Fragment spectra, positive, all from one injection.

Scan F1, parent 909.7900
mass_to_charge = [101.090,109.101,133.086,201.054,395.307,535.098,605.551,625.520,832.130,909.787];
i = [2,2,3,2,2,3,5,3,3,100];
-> The ion is C57H106NaO6+. Another ion of the same compound would help confirm this. tR 799 s. Energy setting: 35.

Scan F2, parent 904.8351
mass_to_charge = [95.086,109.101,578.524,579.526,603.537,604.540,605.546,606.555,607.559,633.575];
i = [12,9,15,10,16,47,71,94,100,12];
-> The ion is C57H110NO6+. tR 799 s. Energy setting: 35.

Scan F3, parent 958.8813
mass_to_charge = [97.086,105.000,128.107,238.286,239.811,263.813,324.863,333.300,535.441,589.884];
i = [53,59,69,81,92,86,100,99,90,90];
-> Best ion formula, uncertain: C61H116NO6+. Some main peaks are unassigned, so the spectrum may be mixed. tR 799 s. Energy setting: 35.

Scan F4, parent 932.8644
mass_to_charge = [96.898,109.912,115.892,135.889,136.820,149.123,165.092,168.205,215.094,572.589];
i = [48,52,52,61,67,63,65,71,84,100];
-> The ion is C59H114NO6+. A better scan would help confirm this. Some main peaks are unassigned, so the spectrum may be mixed. tR 799 s. Energy setting: 35.

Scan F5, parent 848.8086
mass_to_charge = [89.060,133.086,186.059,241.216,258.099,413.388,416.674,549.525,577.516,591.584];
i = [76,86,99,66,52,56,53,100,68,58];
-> Best ion formula, uncertain: C54H106NO5+. A better scan would help confirm this. Confidence 0.79. The spectrum may be mixed. tR 800 s. Energy setting: 35.
Peak assignments: 549.525 C36H69O3+; 241.216 C15H29O2+

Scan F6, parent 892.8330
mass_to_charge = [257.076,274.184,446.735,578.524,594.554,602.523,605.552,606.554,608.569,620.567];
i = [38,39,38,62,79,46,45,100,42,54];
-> The ion is C56H110NO6+. A better scan would help confirm this. Some main peaks are unassigned, so the spectrum may be mixed. tR 800 s. Energy setting: 35.

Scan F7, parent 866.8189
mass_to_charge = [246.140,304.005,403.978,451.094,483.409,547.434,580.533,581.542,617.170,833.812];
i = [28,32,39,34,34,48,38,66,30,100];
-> Best ion formula, uncertain: C54H108NO6+. tR 800 s. Energy setting: 35.

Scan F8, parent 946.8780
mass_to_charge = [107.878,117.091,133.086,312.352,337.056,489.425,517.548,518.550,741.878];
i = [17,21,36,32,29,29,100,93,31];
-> Best ion formula, uncertain: C60H116NO6+. A better scan would help confirm this. Some main peaks are unassigned, so the spectrum may be mixed. tR 800 s. Energy setting: 35.

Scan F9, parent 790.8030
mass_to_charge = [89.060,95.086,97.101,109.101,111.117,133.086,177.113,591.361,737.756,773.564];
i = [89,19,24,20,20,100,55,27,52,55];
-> Best ion formula, uncertain: C52H104NO3+. Confidence 0.59. The spectrum may be mixed. tR 801 s. Energy setting: 35.
Peak assignments: 737.756 C52H97O+; 111.117 C8H15+; 109.101 C8H13+; 97.101 C7H13+; 95.086 C7H11+

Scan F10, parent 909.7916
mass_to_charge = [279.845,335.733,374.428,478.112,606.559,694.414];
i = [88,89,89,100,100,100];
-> The ion is C57H106NaO6+. Another ion of the same compound would help confirm this. Some main peaks are unassigned, so the spectrum may be mixed. tR 801 s. Energy setting: 35.

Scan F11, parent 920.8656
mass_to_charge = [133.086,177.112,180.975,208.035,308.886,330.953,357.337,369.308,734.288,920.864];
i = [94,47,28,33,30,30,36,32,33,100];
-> Best ion formula, uncertain: C58H114NO6+. tR 802 s. Energy setting: 35.

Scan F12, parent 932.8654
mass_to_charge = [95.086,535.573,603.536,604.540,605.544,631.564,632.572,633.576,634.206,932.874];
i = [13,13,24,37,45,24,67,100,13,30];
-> The ion is C59H114NO6+. tR 802 s. Energy setting: 35.

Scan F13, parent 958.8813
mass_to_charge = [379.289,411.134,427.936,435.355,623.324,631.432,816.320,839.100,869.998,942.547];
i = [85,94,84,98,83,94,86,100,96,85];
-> Best ion formula, uncertain: C61H116NO6+. Some main peaks are unassigned, so the spectrum may be mixed. tR 802 s. Energy setting: 35.

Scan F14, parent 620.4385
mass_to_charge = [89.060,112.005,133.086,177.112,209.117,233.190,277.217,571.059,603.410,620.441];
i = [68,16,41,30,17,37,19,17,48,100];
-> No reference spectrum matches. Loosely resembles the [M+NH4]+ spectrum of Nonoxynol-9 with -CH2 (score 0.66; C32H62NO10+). No formula scored well. Precursor loses NH3 to 603.410. Small ions: 89.060 C4H9O2+. Often a marker: 89.060 (polyethylene glycol unit); isomers are possible. tR 804 s. Energy setting: 35.

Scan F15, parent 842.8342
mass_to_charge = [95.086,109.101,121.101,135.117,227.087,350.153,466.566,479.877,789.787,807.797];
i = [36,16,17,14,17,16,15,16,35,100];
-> Best ion formula, uncertain: C56H108NO3+. A better scan would help confirm this. Confidence 0.81. tR 805 s. Energy setting: 35.
Peak assignments: 807.797 C56H103O2+; 789.787 C56H101O+; 135.117 C10H15+; 121.101 C9H13+; 109.101 C8H13+; 95.086 C7H11+

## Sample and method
Organism: Homo sapiens
Acquired on: Obitrap ID-X Tribrid
Material: tibial bone
Time: 219 days post-mortem
Method: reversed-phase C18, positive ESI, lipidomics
Clinical group: deceased body donor
Decomposition stage: Skeletonised
Title: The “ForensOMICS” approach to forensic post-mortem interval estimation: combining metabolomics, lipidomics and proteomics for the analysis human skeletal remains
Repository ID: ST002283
